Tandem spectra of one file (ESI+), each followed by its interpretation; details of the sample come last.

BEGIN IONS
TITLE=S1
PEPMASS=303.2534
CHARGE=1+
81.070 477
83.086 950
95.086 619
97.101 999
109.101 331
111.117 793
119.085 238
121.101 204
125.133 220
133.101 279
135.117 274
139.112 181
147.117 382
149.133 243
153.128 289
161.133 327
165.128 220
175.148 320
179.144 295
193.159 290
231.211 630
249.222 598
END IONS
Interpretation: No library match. No formula scored well. Neutral losses: 3 H2O to 249.222. Small ions: 125.133 C9H17+, 111.117 C8H15+, 97.101 C7H13+, 95.086 C7H11+, 83.086 C6H11+, 81.070 C6H9+. Observed at 4.2 min.

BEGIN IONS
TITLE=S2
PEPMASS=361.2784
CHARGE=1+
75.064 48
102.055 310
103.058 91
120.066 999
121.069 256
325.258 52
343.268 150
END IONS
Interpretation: Likely formula C19H37NO5 ([M+H]+, ion C19H38NO5+). Likely class: Carboxylic acids and derivatives. The selected precursor is its M+1 isotope peak. Observed at 4.3 min.

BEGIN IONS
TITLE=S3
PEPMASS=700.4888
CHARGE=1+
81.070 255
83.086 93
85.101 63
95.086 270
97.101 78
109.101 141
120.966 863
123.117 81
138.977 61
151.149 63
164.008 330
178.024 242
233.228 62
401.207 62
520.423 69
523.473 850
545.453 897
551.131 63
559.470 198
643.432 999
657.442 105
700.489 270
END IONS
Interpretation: Likely formula C36H72NO8P ([M+Na]+, ion C36H72NNaO8P+). Likely class: Glycerophospholipids. Observed at 5.0 min.
Assigned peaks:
  81.070 = C6H9+
  83.086 = C6H11+
  85.101 = C6H13+
  95.086 = C7H11+
  97.101 = C7H13+
  109.101 = C8H13+
  123.117 = C9H15+
  151.149 = C11H19+
  164.008 = C2H8NNaO4P+
  178.024 = C3H10NNaO4P+
  401.207 = C18H35NaO6P+
  523.473 = C33H63O4+ (C3H9NNaO4P lost)
  545.453 = C33H62NaO4+ (C3H10NO4P lost)
  559.470 = C34H64NaO4+ (C2H8NO4P lost)
  643.432 = C33H65NaO8P+ (C3H7N lost)
  700.489 = precursor
Ranked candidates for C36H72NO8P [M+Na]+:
  CCCCCCCCCCCCCCC(=O)OCC(COP(=O)(O)OCCNC)OC(=O)CCCCCCCCCCCCCC, p=30%
  CCCCCCCCCCCCCCC(=O)OCC(COP(=O)(O)OCCCN)OC(=O)CCCCCCCCCCCCCC, p=4%
  something else, p=66%

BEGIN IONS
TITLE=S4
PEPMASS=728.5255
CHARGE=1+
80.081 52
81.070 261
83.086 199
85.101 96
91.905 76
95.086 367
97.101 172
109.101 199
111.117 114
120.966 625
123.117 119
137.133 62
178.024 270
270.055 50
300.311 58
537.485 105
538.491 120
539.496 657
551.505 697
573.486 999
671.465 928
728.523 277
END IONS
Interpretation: Tentative composition C37H77NO10P+. The selected precursor is its M+2 isotope peak. Observed at 5.0 min.

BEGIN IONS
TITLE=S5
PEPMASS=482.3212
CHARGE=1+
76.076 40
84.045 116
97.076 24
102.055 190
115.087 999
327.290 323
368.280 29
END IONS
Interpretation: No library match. No formula scored well. Small ions: 115.087 C5H11N2O+, 102.055 C4H8NO2+, 84.045 C4H6NO+. Observed at 5.2 min.

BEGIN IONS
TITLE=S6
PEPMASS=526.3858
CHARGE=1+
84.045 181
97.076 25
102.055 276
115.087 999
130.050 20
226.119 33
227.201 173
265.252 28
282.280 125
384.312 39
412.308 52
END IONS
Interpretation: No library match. Tentative formulas, best first: C28H52N3O6+ (100% of fragment height). The first would be C28H51N3O6 as [M+H]+. Under C28H52N3O6+: assigned ions: 412.308 C23H42NO5+, 282.280 C18H36NO+, 227.201 C14H27O2+, 115.087 C5H11N2O+, 102.055 C4H8NO2+, 84.045 C4H6NO+. Observed at 5.3 min.

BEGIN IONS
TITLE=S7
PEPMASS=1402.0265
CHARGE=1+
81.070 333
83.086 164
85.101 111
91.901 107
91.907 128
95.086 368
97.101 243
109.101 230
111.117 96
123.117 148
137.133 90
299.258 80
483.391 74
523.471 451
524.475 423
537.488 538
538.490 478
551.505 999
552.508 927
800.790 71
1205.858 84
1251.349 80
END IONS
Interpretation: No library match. No formula scored well. Small ions: 137.133 C10H17+, 123.117 C9H15+, 111.117 C8H15+, 109.101 C8H13+, 97.101 C7H13+, 95.086 C7H11+, 85.101 C6H13+, 83.086 C6H11+, 81.070 C6H9+. Observed at 5.6 min.

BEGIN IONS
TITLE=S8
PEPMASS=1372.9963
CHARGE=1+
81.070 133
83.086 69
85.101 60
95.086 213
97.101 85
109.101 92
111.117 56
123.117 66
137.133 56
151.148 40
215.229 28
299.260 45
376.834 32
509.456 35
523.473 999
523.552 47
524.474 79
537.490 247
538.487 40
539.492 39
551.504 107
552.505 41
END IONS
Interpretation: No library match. No formula scored well. Small ions: 137.133 C10H17+, 123.117 C9H15+, 111.117 C8H15+, 109.101 C8H13+, 97.101 C7H13+, 95.086 C7H11+, 85.101 C6H13+, 83.086 C6H11+, 81.070 C6H9+. Observed at 5.6 min.

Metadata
Organism or sample type: Bacillus subtilis
Acquired on: Q Exactive
Preparation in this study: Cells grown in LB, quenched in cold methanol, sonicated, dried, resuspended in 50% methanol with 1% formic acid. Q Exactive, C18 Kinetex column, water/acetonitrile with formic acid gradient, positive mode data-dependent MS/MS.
Dataset: Bacillus-Fungus interaction IV
Repository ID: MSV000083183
